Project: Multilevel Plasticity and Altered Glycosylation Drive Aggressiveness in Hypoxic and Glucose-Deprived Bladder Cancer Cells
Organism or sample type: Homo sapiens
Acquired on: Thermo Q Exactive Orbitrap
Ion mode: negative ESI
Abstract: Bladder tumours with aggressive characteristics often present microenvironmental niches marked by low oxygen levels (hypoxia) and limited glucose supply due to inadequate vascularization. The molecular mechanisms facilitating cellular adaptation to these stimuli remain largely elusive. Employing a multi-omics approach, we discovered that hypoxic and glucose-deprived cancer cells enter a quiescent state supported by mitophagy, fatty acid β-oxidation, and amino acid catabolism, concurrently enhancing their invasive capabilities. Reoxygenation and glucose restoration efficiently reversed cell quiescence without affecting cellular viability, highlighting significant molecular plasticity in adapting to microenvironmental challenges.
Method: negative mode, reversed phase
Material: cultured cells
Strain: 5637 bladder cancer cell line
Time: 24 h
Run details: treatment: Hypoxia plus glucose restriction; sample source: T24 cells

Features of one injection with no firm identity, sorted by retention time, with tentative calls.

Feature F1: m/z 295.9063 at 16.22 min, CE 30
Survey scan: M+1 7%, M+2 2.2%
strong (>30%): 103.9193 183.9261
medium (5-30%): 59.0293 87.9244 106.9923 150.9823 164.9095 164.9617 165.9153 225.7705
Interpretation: Likely inorganic or metal-containing ion.

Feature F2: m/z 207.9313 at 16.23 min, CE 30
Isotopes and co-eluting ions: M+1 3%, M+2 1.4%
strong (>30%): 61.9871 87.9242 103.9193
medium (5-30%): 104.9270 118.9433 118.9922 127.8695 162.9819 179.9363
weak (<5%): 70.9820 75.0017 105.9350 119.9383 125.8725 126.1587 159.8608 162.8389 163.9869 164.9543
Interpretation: Likely inorganic or metal-containing ion.

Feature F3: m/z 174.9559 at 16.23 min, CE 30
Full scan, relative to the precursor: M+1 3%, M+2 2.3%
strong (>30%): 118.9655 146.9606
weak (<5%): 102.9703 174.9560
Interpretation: Likely inorganic or metal-containing ion.

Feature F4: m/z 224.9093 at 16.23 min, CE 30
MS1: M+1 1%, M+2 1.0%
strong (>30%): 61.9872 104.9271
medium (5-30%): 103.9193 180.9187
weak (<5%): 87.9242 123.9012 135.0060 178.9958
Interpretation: Likely inorganic or metal-containing ion.

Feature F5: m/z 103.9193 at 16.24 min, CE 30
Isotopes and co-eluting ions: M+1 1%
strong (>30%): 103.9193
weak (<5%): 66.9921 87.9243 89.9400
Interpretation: Likely inorganic or metal-containing ion. This scan alone may not settle the call.

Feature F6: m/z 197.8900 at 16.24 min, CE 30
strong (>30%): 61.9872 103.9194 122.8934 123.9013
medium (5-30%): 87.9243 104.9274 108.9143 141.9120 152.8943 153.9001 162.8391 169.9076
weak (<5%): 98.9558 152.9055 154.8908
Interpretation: Likely inorganic or metal-containing ion. The spectrum may be mixed.

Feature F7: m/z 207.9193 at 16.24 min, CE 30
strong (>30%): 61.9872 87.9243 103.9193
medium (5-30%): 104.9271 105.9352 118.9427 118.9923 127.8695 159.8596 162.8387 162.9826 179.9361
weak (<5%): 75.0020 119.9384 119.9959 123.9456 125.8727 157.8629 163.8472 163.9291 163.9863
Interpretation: Likely inorganic or metal-containing ion. The spectrum may be mixed.

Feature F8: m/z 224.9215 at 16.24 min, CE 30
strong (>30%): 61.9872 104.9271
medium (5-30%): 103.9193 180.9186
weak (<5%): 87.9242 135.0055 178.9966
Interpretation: Likely inorganic or metal-containing ion. The spectrum may be mixed.

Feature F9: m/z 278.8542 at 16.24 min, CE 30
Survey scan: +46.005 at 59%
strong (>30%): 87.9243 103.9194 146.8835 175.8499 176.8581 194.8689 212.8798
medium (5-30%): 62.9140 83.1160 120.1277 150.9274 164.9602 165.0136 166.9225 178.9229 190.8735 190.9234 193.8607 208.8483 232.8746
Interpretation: Likely inorganic or metal-containing ion.

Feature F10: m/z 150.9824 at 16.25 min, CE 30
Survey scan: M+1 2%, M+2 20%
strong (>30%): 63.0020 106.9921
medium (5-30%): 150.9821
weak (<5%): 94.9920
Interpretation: Best ion formula, uncertain: C2H3N2O4S-.

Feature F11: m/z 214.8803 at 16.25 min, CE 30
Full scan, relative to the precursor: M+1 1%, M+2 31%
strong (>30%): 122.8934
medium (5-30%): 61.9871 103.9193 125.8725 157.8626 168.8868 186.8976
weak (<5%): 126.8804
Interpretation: Likely inorganic or metal-containing ion.

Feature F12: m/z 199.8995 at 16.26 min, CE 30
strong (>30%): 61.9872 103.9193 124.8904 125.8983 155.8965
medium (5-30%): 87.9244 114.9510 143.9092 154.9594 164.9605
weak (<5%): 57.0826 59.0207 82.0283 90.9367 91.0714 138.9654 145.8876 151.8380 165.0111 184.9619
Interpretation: Likely inorganic or metal-containing ion.

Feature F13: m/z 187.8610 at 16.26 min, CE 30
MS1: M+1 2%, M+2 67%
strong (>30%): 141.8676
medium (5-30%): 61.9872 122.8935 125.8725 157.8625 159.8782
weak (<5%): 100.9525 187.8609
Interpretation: Likely inorganic or metal-containing ion.

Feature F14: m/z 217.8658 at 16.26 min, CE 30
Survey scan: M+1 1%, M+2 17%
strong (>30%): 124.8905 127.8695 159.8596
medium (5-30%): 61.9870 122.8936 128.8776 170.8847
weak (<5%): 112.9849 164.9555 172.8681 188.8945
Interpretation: Likely inorganic or metal-containing ion.

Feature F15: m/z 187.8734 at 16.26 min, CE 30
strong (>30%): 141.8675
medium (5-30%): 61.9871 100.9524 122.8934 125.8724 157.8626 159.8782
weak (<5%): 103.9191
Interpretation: Likely inorganic or metal-containing ion. The spectrum may be mixed.

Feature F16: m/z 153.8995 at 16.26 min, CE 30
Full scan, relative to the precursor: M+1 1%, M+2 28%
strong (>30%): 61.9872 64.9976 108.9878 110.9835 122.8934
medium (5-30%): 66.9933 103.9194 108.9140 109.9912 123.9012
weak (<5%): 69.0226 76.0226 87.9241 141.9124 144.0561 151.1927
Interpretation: Likely inorganic or metal-containing ion.

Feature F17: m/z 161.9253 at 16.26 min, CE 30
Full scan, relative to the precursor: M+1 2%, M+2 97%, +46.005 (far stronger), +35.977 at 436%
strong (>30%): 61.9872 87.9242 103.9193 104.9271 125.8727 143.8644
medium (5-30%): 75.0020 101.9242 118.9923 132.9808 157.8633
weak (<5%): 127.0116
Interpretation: Likely inorganic or metal-containing ion.

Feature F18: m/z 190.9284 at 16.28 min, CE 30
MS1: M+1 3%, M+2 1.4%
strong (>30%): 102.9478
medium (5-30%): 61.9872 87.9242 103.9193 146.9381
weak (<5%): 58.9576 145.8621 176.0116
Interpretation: Likely inorganic or metal-containing ion.

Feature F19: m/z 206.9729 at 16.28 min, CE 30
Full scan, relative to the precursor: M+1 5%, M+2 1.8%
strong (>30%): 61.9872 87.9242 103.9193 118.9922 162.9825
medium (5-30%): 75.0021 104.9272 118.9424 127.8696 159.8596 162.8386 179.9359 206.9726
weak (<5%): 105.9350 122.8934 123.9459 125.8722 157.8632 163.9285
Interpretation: Likely inorganic or metal-containing ion.

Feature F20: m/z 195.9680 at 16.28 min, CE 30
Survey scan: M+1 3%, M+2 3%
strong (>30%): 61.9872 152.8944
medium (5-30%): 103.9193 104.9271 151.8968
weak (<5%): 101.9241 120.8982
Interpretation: Likely inorganic or metal-containing ion.

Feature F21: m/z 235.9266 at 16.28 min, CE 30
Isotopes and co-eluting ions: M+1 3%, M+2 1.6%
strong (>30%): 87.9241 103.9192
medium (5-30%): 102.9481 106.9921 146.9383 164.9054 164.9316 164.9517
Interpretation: Likely inorganic or metal-containing ion.

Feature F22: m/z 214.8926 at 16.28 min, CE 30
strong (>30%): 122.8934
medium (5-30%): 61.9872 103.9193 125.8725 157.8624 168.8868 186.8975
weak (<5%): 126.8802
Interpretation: Likely inorganic or metal-containing ion. The spectrum may be mixed.
